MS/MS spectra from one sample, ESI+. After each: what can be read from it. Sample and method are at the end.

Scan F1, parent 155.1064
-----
93.068 116
95.087 203 C7H11+ (loss of C2H4O2)
101.058 114
109.100 120 C8H13+ (loss of CH2O2)
110.104 89
137.096 180 C9H13O+ (loss of H2O)
137.129 44
155.106 1000 C9H15O2+ (precursor)
-----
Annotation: Ion C9H15O2+, likely [M+H]+ of C9H14O2; structure open. Confidence 0.87. Retention 220 s.

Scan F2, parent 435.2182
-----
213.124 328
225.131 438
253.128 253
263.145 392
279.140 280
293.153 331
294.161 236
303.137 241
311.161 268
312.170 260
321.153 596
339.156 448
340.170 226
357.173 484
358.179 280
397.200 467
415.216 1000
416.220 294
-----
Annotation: Precursor loses C6H6 to 357.173. Retention 257 s.

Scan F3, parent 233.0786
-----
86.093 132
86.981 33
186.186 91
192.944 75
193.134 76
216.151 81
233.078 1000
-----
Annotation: Tentative composition C11H14NaO4+. This scan alone may not settle the call. Retention 203 s.

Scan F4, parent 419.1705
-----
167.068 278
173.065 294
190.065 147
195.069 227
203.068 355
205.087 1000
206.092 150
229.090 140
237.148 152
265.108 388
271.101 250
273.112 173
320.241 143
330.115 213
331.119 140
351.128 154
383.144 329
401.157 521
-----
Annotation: [M+H]+ of C22H26O8; best candidate, uncertain: syringaresinol, COc1cc(C2OCC3C(c4cc(OC)c(O)c(OC)c4)OCC23)cc(OC)c1O. Retention 195 s.

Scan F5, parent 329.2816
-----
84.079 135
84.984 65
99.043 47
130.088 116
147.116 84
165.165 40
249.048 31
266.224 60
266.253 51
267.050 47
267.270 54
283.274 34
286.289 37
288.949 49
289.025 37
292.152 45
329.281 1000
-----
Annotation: The ion is C18H37N2O3+. This scan alone may not settle the call. Retention 282 s.

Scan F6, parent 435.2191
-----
159.079 188 C11H11O+
173.095 212 C12H13O+
197.099 223
197.134 221 C12H18FO+
213.128 603
225.128 253
263.141 226
293.157 349
311.164 562
312.165 194
321.145 239
339.161 605
340.168 253
357.168 536
397.204 850 C21H30FO6+ (loss of C3H2)
415.214 1000 C24H31O6+ (loss of HF)
416.209 326
435.223 226 C24H32FO6+ (precursor)
-----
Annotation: [M+H]+ of C24H31FO6; best candidate, uncertain: Triamcinolone acetonide, CC1(C)OC2CC3C4CCC5=CC(=O)C=CC5(C)C4(F)C(O)CC3(C)C2(C(=O)CO)O1. Likely class: Steroids and steroid derivatives. Confidence 0.69. Retention 258 s.
Candidates for C24H31FO6 [M+H]+, with the chance of each: Triamcinolone acetonide, CC1(C)OC2CC3C4CCC5=CC(=O)C=CC5(C)C4(F)C(O)CC3(C)C2(C(=O)CO)O1, p=69% | not listed, p=31%

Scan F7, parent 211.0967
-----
105.034 646 C7H5O+ benzoyl
136.004 111
149.059 1000 C9H9O2+ (piece *CCOC(=O)c1ccccc1)
-----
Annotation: [M+H]+ of C11H14O4, probably 2-(2-Hydroxyethoxy)ethyl benzoate, O=C(OCCOCCO)c1ccccc1. Confidence 0.70. Retention 204 s.
Candidates for C11H14O4 [M+H]+, with the chance of each: 2-(2-Hydroxyethoxy)ethyl benzoate, O=C(OCCOCCO)c1ccccc1, p=70% | 2-(methoxymethoxy)ethyl benzoate, COCOCCOC(=O)c1ccccc1, p=5% | not listed, p=25%

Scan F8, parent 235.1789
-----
86.097 159 C5H12N+ (loss of C9H11NO)
125.028 32
213.911 19
235.182 1000 C14H23N2O+ (precursor)
-----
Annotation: Tentative composition C14H23N2O+. This scan alone may not settle the call. Confidence 0.65. Retention 224 s.

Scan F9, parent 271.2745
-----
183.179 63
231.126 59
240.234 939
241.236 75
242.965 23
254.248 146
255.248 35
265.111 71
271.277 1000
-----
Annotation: Ranked ion formulas (unconfirmed): C16H35N2O+ 0.89. The first would be C16H34N2O as [M+H]+. If C16H35N2O+: fragment formulas: 254.248 C16H32NO+, 240.234 C15H30NO+. Precursor loses NH3 to 254.248, CH5N to 240.234. Retention 281 s.

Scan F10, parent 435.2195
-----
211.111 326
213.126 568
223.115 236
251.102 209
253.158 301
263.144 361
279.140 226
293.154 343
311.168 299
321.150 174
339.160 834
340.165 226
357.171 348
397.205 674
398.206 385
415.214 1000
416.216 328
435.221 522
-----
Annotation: Precursor loses HF to 415.214, C6H6 to 357.171. Retention 258 s.

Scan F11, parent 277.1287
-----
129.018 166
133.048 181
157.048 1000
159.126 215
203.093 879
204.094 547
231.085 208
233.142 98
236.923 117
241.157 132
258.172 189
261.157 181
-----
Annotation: The ion is C12H21O7+. This scan alone may not settle the call. Retention 232 s.

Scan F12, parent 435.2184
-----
161.095 149 C11H13O+
213.129 304
224.118 145 C16H16O+•
225.126 114 C16H17O+
251.142 119
253.118 118
263.141 209
293.155 202 C17H22FO3+ (loss of C7H10O3)
311.167 191 C17H24FO4+ (loss of C7H8O2)
321.149 237
339.160 531
340.165 186
357.172 442 C18H26FO6+ (loss of C6H6)
397.204 543 C21H30FO6+ (loss of C3H2)
398.201 166
415.212 1000 C24H31O6+ (loss of HF)
416.212 285
435.218 333 C24H32FO6+ (precursor)
-----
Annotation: [M+H]+ of C24H31FO6; best candidate, uncertain: Triamcinolone acetonide, CC1(C)OC2CC3C4CCC5=CC(=O)C=CC5(C)C4(F)C(O)CC3(C)C2(C(=O)CO)O1. Likely class: Steroids and steroid derivatives. Confidence 0.69. Retention 257 s.
Candidates for C24H31FO6 [M+H]+, with the chance of each: Triamcinolone acetonide, CC1(C)OC2CC3C4CCC5=CC(=O)C=CC5(C)C4(F)C(O)CC3(C)C2(C(=O)CO)O1, p=69% | not listed, p=31%

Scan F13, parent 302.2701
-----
100.081 99
109.099 121
113.058 74
183.171 169
212.997 139
229.196 139
236.235 416
240.069 130
246.221 63
248.236 97 C17H30N+ (loss of 3 H2O)
250.241 81
266.249 1000 C17H32NO+ (loss of 2 H2O)
267.233 198 C17H31O2+ (loss of H2O + NH3)
267.257 317
284.231 164
284.257 449 C17H34NO2+ (loss of H2O)
285.277 139
302.268 429 C17H36NO3+ (precursor)
-----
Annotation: The ion is C17H36NO3+. This scan alone may not settle the call. Confidence 0.90. Retention 278 s.
Candidates for C17H35NO3 [M+H]+, with the chance of each: 2-dodecyl-5-(hydroxymethyl)pyrrolidine-3,4-diol, CCCCCCCCCCCCC1NC(CO)C(O)C1O, p=12% | 2-(hydroxymethyl)-6-undecylpiperidine-3,4-diol, CCCCCCCCCCCC1CC(O)C(O)C(CO)N1, p=7% | 2-(1-hydroxytridecyl)pyrrolidine-3,4-diol, CCCCCCCCCCCCC(O)C1NCC(O)C1O, p=6% | not listed, p=75%

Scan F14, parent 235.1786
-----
86.096 126 C5H12N+ (loss of C9H11NO)
125.030 12
145.041 8
152.953 19
173.044 6
199.170 12
210.957 7
217.027 14
217.128 12
229.036 9
230.003 6
235.180 1000 C14H23N2O+ (precursor)
-----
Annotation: Ion C14H23N2O+, likely [M+H]+ of C14H22N2O; structure open. This scan alone may not settle the call. Confidence 0.84. Retention 217 s.

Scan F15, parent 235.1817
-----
86.096 271 C5H12N+ (loss of C9H11NO)
99.983 27
188.975 30
217.107 26
227.063 33
235.180 1000 C14H23N2O+ (precursor)
-----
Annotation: Ion C14H23N2O+, likely [M+H]+ of C14H22N2O; structure open. Confidence 0.70. Retention 241 s.

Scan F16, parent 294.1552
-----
111.091 53
115.034 51
139.002 84
151.105 47
157.050 313 C7H9O4+ (loss of C5H15NO3)
158.050 79
179.041 71
203.092 1000 C9H15O5+ (loss of C3H9NO2)
207.140 60
209.085 73
213.076 92 C10H13O5+ (loss of C2H11NO2)
233.028 42
276.171 41
276.205 47
277.126 364 C12H21O7+ (loss of NH3)
277.215 52
278.133 50
292.188 72
-----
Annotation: [M+NH4]+ of C12H20O7; a weak lead is Triethyl citrate, CCOC(=O)CC(O)(CC(=O)OCC)C(=O)OCC or something close to it. Confidence 0.62. Retention 233 s.
Candidates for C12H20O7 [M+NH4]+, with the chance of each: Triethyl citrate, CCOC(=O)CC(O)(CC(=O)OCC)C(=O)OCC, p=43% | CCOC(=O)C1OC(C)(OCC)OC1C(=O)OCC, p=12% | CCOC(=O)C(O)C1CCC(C(O)C(=O)OCC)O1, p=8% | triethyl 1-hydroxypropane-1,2,3-tricarboxylate, CCOC(=O)CC(C(=O)OCC)C(O)C(=O)OCC, p=7% | diethyl 3-hydroxy-3-(2-methoxyacetyl)pentanedioate, CCOC(=O)CC(O)(CC(=O)OCC)C(=O)COC, p=5% | not listed, p=25%

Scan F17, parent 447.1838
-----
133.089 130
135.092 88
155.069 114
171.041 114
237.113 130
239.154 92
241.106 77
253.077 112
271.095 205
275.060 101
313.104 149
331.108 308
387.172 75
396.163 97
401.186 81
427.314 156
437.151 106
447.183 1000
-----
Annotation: Tentative composition C20H31O11+. This scan alone may not settle the call. Retention 205 s.

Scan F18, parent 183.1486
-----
113.958 33
141.955 41
155.070 25
156.139 1000 C9H18NO+ (loss of HCN)
157.145 52
159.968 129
167.141 54
183.149 949 C10H19N2O+ (precursor)
-----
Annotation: Ion C10H19N2O+, likely [M+H]+ of C10H18N2O; structure open. This scan alone may not settle the call. Confidence 0.90. Retention 203 s.

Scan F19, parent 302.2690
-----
95.088 71
100.074 61 C5H10NO+
113.058 100
161.103 58
200.203 98
232.212 81
234.218 105
236.238 284 C16H30N+ (loss of CH6O3)
237.238 152
246.218 74
249.214 92
264.228 87
265.237 70
266.248 1000 C17H32NO+ (loss of 2 H2O)
267.251 114
284.261 364
285.249 59
302.269 308 C17H36NO3+ (precursor)
-----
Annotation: Tentative composition C17H36NO3+. This scan alone may not settle the call. Confidence 0.77. Retention 278 s.
Candidates for C17H35NO3 [M+H]+, with the chance of each: 2-dodecyl-5-(hydroxymethyl)pyrrolidine-3,4-diol, CCCCCCCCCCCCC1NC(CO)C(O)C1O, p=12% | 2-(hydroxymethyl)-6-undecylpiperidine-3,4-diol, CCCCCCCCCCCC1CC(O)C(O)C(CO)N1, p=8% | 2-(1-hydroxytridecyl)pyrrolidine-3,4-diol, CCCCCCCCCCCCC(O)C1NCC(O)C1O, p=6% | 2-dodecylpiperidine-3,4,5-triol, CCCCCCCCCCCCC1NCC(O)C(O)C1O, p=4% | not listed, p=70%

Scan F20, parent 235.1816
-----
86.096 135 C5H12N+ (loss of C9H11NO)
87.098 6
151.112 16 C10H15O+ (loss of C4H8N2)
194.981 10
210.057 10
235.181 1000 C14H23N2O+ (precursor)
-----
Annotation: Tentative composition C14H23N2O+. Confidence 0.52. Retention 266 s.

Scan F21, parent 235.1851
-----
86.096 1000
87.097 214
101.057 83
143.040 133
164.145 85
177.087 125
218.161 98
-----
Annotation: Ranked ion formulas (unconfirmed): C11H27N2OS+ 0.15. By mass alone: 86.096 C5H12N+. Commonly read as 86.096 (leucine or isoleucine immonium), though other structures fit. Retention 277 s.

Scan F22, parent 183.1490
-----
81.073 39
97.966 26
100.076 15
113.970 26
131.970 52
141.959 35
156.138 680 C9H18NO+ (loss of HCN)
157.140 67
158.139 13
159.963 59
165.090 44
177.978 33
183.148 1000 C10H19N2O+ (precursor)
-----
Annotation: Ion C10H19N2O+, likely [M+H]+ of C10H18N2O; structure open. This scan alone may not settle the call. Confidence 0.86. Retention 202 s.

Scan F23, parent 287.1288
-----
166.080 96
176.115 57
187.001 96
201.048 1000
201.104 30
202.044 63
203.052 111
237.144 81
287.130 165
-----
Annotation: Tentative composition C17H20ClN2+. This scan alone may not settle the call. Retention 246 s.

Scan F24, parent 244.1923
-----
95.086 91 C7H11+ (loss of C6H15NO3)
103.050 98
180.176 94 C12H22N+ (loss of CH2O2 + H2O)
181.154 76
193.152 94
198.190 105
226.179 1000 C13H24NO2+ (loss of H2O)
226.218 45
227.183 189
228.164 39
228.961 31
244.193 262 C13H26NO3+ (precursor)
-----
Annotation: Ion C13H26NO3+, likely [M+H]+ of C13H25NO3; structure open. Confidence 0.87. Retention 252 s.
Candidates for C13H25NO3 [M+H]+, with the chance of each: 12-(methylamino)-12-oxododecanoic acid, CNC(=O)CCCCCCCCCCC(=O)O, p=12% | not listed, p=88%

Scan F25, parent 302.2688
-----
97.101 51 C7H13+
113.062 166
121.103 61
182.191 67 C12H24N+ (loss of C5H12O3)
183.171 80
184.179 79
200.198 180
236.236 275 C16H30N+ (loss of CH6O3)
237.247 49
246.223 86
249.226 35
264.223 43
265.107 50
265.854 46
266.248 1000 C17H32NO+ (loss of 2 H2O)
267.250 152
284.256 233 C17H34NO2+ (loss of H2O)
302.269 62 C17H36NO3+ (precursor)
-----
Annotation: The ion is C17H36NO3+. This scan alone may not settle the call. Confidence 0.90. Retention 279 s.
Candidates for C17H35NO3 [M+H]+, with the chance of each: 2-(1-hydroxytridecyl)pyrrolidine-3,4-diol, CCCCCCCCCCCCC(O)C1NCC(O)C1O, p=8% | 2-dodecyl-5-(hydroxymethyl)pyrrolidine-3,4-diol, CCCCCCCCCCCCC1NC(CO)C(O)C1O, p=5% | not listed, p=87%

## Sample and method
Organism or sample type: Homo sapiens
Acquired on: maXis
Preparation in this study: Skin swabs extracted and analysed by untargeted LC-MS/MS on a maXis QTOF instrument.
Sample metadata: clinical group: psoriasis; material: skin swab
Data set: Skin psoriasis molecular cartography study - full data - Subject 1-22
Keywords: Skin, Psoriasis
MassIVE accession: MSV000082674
